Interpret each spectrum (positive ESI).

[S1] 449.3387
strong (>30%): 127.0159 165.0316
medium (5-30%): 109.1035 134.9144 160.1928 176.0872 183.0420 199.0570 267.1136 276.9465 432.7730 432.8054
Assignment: Ion formula probably C26H45N2O4+. A better scan would help confirm this. Some main peaks are unassigned, so the spectrum may be mixed. Retention 11.2 min.

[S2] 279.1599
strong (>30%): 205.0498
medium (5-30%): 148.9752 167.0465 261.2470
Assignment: Ion formula probably C16H23O4+. A better scan would help confirm this. Some main peaks are unassigned, so the spectrum may be mixed. Retention 11.8 min.

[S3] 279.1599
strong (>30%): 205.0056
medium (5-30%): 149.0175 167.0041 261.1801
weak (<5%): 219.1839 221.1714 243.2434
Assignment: Composition C16H23O4+; not identified further. A better scan would help confirm this. Some main peaks are unassigned, so the spectrum may be mixed. Retention 12.0 min.

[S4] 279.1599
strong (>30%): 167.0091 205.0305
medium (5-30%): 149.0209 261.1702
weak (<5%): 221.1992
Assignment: Composition C16H23O4+; not identified further. A better scan would help confirm this. Some main peaks are unassigned, so the spectrum may be mixed. Retention 11.6 min.

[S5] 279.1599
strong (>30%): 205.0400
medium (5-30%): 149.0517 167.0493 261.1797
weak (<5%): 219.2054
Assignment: Composition C16H23O4+; not identified further. A better scan would help confirm this. Some main peaks are unassigned, so the spectrum may be mixed. Retention 11.3 min.

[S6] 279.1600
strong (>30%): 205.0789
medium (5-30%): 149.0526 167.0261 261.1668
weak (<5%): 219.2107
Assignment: Composition C16H23O4+; not identified further. A better scan would help confirm this. Some main peaks are unassigned, so the spectrum may be mixed. Retention 11.5 min.

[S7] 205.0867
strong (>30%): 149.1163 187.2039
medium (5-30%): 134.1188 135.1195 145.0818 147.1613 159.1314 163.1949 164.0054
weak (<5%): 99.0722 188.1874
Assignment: Ion formula probably C12H13O3+. A better scan would help confirm this. Some main peaks are unassigned, so the spectrum may be mixed. Retention 11.5 min.

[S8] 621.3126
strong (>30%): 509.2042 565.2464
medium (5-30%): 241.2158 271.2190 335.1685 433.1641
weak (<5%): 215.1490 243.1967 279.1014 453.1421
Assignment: Likely formula C33H50O7P2 ([M+H]+, ion C33H51O7P2+). A better scan would help confirm this. Estimated probability 0.89. Retention 12.1 min.
Possible structures for C33H50O7P2 [M+H]+ (probability): CC(C)(C)c1ccc(OP2OCC3(CO2)COP(=O)(Oc2ccc(C(C)(C)C)cc2C(C)(C)C)OC3)c(C(C)(C)C)c1 29% | CC(C)(C)c1ccc(OP2(=O)OCC3(CO2)COP(=O)(c2ccc(C(C)(C)C)cc2C(C)(C)C)OC3)c(C(C)(C)C)c1 (in silico) 3% | other 68%
Annotated peaks: 565.2464 C29H43O7P2+ loss of C4H8 | 241.2158 C15H29O2+

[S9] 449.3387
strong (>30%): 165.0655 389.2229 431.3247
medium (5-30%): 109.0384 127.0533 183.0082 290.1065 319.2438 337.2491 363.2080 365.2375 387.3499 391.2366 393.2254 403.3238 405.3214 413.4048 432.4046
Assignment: Ion formula probably C26H45N2O4+. A better scan would help confirm this. Estimated probability 0.74. Retention 11.2 min.
Annotated peaks: 431.3247 C26H43N2O3+ loss of H2O | 337.2491 C19H33N2O3+ | 319.2438 C24H31+ | 165.0655 C8H9N2O2+ | 127.0533 C10H7+

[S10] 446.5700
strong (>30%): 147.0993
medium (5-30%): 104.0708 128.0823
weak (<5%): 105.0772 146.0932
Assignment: Likely siloxane background ion. A better scan would help confirm this. Estimated probability 0.93. Retention 11.7 min.

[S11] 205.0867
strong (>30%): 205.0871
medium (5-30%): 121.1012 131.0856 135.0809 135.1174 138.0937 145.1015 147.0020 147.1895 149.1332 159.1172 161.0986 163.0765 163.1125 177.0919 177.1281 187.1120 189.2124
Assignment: Ion formula probably C12H13O3+. A better scan would help confirm this. Retention 11.5 min.

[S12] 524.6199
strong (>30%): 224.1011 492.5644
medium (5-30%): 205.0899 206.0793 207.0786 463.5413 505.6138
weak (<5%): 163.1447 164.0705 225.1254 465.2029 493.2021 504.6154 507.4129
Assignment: Likely inorganic or metal-containing ion. A better scan would help confirm this. Estimated probability 0.64. Retention 11.8 min.

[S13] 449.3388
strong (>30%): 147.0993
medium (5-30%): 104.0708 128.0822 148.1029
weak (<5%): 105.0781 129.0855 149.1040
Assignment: Ion formula probably C26H45N2O4+. A better scan would help confirm this. Some main peaks are unassigned, so the spectrum may be mixed. Retention 11.6 min.

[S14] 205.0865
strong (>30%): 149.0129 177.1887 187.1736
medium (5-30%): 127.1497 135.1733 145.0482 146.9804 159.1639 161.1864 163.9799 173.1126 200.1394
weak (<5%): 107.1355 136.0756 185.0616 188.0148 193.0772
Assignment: Ion formula probably C12H13O3+. A better scan would help confirm this. Some main peaks are unassigned, so the spectrum may be mixed. Retention 11.2 min.

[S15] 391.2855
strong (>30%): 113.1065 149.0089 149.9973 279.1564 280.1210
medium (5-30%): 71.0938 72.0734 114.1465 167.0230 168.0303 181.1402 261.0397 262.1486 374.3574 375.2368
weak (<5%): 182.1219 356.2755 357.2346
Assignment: Composition C24H39O4+; not identified further. A better scan would help confirm this. Some main peaks are unassigned, so the spectrum may be mixed. Retention 12.1 min.

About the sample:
Sample origin: Homo sapiens
MS platform: LTQ Velos ETD
Study design: Cerebrospinal fluid from patients with undiagnosed diseases, their relatives and a reference population of people with no known metabolic disease was analysed by lipidomics and metabolomics. Each patient is compared against the reference population to find outlying metabolites and lipids.
This injection: clinical group: reference population, no known metabolic disease; material: cerebrospinal fluid; method: LC-MS/MS lipidomics, positive mode
Title: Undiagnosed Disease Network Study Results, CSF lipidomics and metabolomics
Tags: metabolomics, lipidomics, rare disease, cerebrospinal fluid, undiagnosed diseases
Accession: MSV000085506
